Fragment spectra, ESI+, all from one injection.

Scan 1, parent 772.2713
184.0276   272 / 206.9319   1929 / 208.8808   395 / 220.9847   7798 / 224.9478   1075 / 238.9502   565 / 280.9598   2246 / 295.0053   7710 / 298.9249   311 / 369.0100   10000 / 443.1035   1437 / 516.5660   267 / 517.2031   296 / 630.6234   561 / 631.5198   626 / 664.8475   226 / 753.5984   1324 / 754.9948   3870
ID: Reads as siloxane background ion. A better scan would help confirm this. tR 23.8 min.

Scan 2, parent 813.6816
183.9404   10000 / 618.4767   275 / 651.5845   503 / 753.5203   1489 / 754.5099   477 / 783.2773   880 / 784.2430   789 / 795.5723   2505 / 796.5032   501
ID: Tentative composition C47H94N2O6P+. A better scan would help confirm this. Some main peaks are unassigned, so the spectrum may be mixed. tR 23.7 min.

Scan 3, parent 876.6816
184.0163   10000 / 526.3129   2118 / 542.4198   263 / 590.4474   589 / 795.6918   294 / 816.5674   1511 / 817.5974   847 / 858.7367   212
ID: Likely the lipid PC O-44:6 (C52H94NO7P, [M+H]+). A better scan would help confirm this. tR 23.7 min.

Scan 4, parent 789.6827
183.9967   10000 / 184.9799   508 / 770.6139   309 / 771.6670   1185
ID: Tentative composition C45H94N2O6P+. A better scan would help confirm this. Some main peaks are unassigned, so the spectrum may be mixed. tR 23.7 min.

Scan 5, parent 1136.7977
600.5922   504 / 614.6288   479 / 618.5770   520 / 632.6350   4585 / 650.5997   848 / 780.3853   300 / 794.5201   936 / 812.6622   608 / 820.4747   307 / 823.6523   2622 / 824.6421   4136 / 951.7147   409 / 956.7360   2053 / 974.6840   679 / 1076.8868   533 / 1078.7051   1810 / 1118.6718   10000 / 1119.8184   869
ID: Tentative composition C60H114NO18+. A better scan would help confirm this. tR 23.8 min.
Structure candidates for C60H113NO18 [M+H]+, most likely first: CCCCCCCCCCCCCC=CC(O)C(COC1OC(CO)C(OC2OC(CO)C(OC3OC(CO)C(O)C(O)C3O)C(O)C2O)C(O)C1O)NC(=O)CCCCCCCCCCCCCCCCCCCCCCC, p=18% | CCCCCCCCCCCCCC=CC(O)C(COC1OC(CO)C(O)C(OC2OC(CO)C(O)C(O)C2O)C1OC1OC(CO)C(O)C(O)C1O)NC(=O)CCCCCCCCCCCCCCCCCCCCCCC, p=8% | iGb3Cer d18:1/24:0, CCCCCCCCCCCCCC=CC(O)C(COC1OC(CO)C(OC2OC(CO)C(O)C(OC3OC(CO)C(O)C(O)C3O)C2O)C(O)C1O)NC(=O)CCCCCCCCCCCCCCCCCCCCCCC, p=4% | CCCCCCCCCCCCCC=CC(O)C(COC1OC(COC2OC(CO)C(OC3OC(CO)C(O)C(O)C3O)C(O)C2O)C(O)C(O)C1O)NC(=O)CCCCCCCCCCCCCCCCCCCCCCC, p=4% | not listed, p=66%

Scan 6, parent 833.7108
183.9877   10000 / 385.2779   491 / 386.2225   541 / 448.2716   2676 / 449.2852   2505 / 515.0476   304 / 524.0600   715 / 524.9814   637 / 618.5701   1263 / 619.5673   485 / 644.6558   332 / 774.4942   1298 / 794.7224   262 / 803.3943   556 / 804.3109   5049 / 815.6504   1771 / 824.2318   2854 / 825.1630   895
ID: Tentative composition C47H98N2O7P+. A better scan would help confirm this. tR 23.7 min.

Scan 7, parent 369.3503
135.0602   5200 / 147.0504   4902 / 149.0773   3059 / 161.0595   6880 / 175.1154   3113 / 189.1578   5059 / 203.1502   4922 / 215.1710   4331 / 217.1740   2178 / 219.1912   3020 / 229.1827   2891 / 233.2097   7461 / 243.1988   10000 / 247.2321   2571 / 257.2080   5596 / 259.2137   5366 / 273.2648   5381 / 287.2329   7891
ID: Composition C27H45+; not identified further. A better scan would help confirm this. Some main peaks are unassigned, so the spectrum may be mixed. tR 23.9 min.

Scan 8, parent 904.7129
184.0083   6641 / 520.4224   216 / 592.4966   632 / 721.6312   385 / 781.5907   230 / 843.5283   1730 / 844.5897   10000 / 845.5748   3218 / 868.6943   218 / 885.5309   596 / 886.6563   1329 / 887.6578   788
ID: Tentative composition C54H99NO7P+. A better scan would help confirm this. Some main peaks are unassigned, so the spectrum may be mixed. tR 23.9 min.

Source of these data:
Source: Homo sapiens
MS platform: LTQ Velos ETD
Clinical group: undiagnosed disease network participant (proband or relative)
Method: LC-MS/MS lipidomics, positive mode
Material: blood plasma
Title: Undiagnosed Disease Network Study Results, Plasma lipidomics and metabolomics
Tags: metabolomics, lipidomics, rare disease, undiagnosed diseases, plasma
